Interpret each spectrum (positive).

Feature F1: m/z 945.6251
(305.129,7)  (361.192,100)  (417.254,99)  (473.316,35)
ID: Tentative composition C58H91O6P2+. Likely class: Benzene and substituted derivatives. (p = 0.65). Retention time: 39.1 min.
Structure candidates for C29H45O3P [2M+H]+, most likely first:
bis(2,4-ditert-butylphenyl) methyl phosphite, COP(Oc1ccc(C(C)(C)C)cc1C(C)(C)C)Oc1ccc(C(C)(C)C)cc1C(C)(C)C, p=0.29
CC(C)(C)c1ccc(OP(C)(=O)Oc2ccc(C(C)(C)C)cc2C(C)(C)C)c(C(C)(C)C)c1, p=0.11
other, p=0.60

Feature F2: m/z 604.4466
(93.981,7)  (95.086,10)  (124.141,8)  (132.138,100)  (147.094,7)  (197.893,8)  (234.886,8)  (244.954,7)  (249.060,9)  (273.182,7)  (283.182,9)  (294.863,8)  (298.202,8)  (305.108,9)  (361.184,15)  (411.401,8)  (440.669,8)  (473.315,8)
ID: By mass alone: 132.138 C7H18NO+, 95.086 C7H11+. Retention time: 39.1 min.

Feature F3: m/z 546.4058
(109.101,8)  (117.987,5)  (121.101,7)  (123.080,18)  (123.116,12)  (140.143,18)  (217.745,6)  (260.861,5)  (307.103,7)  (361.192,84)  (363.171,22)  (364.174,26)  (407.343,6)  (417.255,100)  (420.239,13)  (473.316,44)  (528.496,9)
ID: By mass alone: 140.143 C9H18N+, 123.116 C9H15+, 109.101 C8H13+. Retention time: 39.2 min.

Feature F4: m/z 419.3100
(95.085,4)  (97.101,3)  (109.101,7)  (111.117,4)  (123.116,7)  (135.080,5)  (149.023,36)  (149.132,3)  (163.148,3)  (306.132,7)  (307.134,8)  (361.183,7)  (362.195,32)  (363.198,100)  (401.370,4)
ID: By mass alone: 123.116 C9H15+, 109.101 C8H13+. Retention time: 39.5 min.

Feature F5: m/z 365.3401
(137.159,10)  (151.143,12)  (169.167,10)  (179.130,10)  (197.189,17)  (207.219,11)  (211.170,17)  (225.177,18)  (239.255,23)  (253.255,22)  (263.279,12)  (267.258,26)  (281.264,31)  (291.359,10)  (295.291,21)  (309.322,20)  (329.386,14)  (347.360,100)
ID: Ion formula C24H45O2+; adduct and structure open. A better scan would help confirm this. Much of the strong signal is not assigned to this ion. Retention time: 39.5 min.

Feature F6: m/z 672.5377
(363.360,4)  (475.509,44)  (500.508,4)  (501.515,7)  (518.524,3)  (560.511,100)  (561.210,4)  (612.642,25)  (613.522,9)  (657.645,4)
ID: Likely inorganic or metal-containing ion. A better scan would help confirm this. (p = 0.69). Retention time: 39.8 min.

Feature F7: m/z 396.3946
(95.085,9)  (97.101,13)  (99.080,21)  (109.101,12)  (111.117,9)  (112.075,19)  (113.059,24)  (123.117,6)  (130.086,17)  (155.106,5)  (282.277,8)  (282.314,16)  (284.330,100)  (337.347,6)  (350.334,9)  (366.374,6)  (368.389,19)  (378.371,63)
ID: By mass alone: 111.117 C8H15+, 109.101 C8H13+, 97.101 C7H13+. Retention time: 39.8 min.

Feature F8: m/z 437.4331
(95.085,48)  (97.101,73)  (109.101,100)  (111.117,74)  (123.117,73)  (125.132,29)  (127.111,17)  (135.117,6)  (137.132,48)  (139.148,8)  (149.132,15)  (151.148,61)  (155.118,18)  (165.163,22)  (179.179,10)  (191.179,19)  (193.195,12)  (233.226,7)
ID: C29H57O2+; most likely C29H56O2 as [M+H]+. No structure assigned. (p = 0.86). Retention time: 39.8 min.

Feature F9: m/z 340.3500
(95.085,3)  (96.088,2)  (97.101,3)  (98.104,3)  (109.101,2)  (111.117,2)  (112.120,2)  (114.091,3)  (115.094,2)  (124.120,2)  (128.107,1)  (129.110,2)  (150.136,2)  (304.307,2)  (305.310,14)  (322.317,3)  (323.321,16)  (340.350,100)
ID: By mass alone: 111.117 C8H15+, 97.101 C7H13+, 95.085 C7H11+. Retention time: 39.9 min.

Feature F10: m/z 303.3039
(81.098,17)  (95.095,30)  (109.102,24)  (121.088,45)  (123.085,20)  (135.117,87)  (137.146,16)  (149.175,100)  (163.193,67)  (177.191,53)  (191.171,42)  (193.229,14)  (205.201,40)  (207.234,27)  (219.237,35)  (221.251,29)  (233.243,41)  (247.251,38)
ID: Ion formula C22H39+; adduct and structure open. A better scan would help confirm this. Much of the strong signal is not assigned to this ion. Retention time: 39.9 min.

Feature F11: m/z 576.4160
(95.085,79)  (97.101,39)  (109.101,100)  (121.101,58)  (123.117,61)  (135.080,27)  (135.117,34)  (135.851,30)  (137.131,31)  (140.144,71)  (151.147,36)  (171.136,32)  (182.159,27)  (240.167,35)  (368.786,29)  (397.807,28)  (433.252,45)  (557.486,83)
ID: By mass alone: 140.144 C9H18N+, 109.101 C8H13+, 95.085 C7H11+. Retention time: 40.0 min.

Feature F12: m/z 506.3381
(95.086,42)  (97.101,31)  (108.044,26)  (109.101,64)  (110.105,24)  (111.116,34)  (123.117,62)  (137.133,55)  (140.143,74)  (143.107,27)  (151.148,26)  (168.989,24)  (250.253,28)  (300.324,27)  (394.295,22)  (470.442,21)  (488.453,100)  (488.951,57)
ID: By mass alone: 140.143 C9H18N+, 123.117 C9H15+, 109.101 C8H13+. Retention time: 40.0 min.

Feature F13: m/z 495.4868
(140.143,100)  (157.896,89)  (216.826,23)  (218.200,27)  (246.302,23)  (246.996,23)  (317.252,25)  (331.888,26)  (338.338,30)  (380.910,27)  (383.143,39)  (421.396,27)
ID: Tentative composition C31H63N2O2+. A better scan would help confirm this. Retention time: 40.0 min.

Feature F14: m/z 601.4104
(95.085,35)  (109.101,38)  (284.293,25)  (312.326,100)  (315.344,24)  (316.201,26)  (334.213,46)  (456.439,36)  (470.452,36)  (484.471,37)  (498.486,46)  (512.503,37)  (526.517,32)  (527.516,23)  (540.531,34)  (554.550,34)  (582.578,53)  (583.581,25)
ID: By mass alone: 109.101 C8H13+, 95.085 C7H11+. Retention time: 40.1 min.

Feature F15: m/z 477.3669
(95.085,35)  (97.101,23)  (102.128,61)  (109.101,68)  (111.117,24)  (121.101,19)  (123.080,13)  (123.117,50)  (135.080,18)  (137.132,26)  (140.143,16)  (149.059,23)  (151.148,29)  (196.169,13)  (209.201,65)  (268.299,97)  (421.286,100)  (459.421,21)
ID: By mass alone: 123.117 C9H15+, 109.101 C8H13+, 102.128 C6H16N+. Retention time: 40.2 min.

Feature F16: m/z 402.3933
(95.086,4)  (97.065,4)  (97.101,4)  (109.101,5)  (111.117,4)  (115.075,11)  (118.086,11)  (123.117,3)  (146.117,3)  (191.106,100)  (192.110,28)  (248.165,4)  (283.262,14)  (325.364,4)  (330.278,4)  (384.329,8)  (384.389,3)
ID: Tentative composition C24H52NO3+. A better scan would help confirm this. Retention time: 40.3 min.

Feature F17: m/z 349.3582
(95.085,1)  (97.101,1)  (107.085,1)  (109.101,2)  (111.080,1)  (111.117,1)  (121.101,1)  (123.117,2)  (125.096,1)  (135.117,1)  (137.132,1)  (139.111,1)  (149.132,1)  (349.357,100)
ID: Tentative composition C23H45N2+. (p = 0.73). Retention time: 40.3 min.

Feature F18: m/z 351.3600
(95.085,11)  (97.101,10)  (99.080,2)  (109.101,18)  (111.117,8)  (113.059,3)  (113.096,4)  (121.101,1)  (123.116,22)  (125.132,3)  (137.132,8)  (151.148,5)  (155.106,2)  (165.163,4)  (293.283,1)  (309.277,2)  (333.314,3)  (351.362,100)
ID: Tentative composition C24H47O+. (p = 0.74). Retention time: 40.4 min.

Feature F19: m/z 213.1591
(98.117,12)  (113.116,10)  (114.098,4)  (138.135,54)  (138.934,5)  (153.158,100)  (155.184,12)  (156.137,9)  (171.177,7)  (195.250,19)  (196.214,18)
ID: Ion formula C11H21N2O2+; adduct and structure open. A better scan would help confirm this. Retention time: 40.6 min.

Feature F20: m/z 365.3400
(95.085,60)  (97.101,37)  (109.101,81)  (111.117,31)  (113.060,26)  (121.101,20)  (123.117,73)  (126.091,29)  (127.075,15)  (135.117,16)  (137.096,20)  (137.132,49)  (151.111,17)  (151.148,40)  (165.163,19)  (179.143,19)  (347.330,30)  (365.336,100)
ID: Neutral losses: H2O to 347.330. By mass alone: 123.117 C9H15+, 109.101 C8H13+, 95.085 C7H11+. Retention time: 40.8 min.

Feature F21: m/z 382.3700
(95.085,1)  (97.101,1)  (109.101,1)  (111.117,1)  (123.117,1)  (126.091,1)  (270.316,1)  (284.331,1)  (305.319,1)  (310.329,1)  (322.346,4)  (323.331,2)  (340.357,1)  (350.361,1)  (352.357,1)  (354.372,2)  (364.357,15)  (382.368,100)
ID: By mass alone: 111.117 C8H15+, 109.101 C8H13+, 97.101 C7H13+. Retention time: 40.8 min.

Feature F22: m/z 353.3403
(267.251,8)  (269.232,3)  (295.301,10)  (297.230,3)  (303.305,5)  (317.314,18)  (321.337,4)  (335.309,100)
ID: Ion formula C23H45O2+; adduct and structure open. A better scan would help confirm this. Much of the strong signal is not assigned to this ion. Retention time: 40.9 min.

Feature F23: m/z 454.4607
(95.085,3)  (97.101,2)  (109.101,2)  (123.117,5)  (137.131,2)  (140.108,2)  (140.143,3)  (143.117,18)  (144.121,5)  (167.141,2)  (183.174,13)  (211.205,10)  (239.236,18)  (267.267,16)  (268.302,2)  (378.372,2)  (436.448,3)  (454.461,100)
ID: Tentative composition C29H60NO2+. A better scan would help confirm this. (p = 0.64). Retention time: 41.1 min.

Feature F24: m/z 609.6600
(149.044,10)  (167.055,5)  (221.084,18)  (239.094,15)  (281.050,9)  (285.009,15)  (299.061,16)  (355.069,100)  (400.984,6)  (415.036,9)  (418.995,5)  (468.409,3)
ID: Likely siloxane background ion. (p = 0.95). Retention time: 41.1 min.

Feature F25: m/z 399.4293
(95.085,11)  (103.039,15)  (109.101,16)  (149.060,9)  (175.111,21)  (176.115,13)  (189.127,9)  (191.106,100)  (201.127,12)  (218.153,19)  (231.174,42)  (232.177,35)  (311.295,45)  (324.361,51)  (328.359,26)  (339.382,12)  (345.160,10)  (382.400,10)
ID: By mass alone: 109.101 C8H13+, 103.039 C4H7O3+, 95.085 C7H11+. Retention time: 41.1 min.

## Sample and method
Species: Homo sapiens
Instrument: LTQ Orbitrap Velos
Sample: material: primary human airway epithelial cells; treatment: mock infection; method: lipidomics LC-MS/MS positive mode, HSS T3 column, LTQ Orbitrap Velos; time: 0 h
Title: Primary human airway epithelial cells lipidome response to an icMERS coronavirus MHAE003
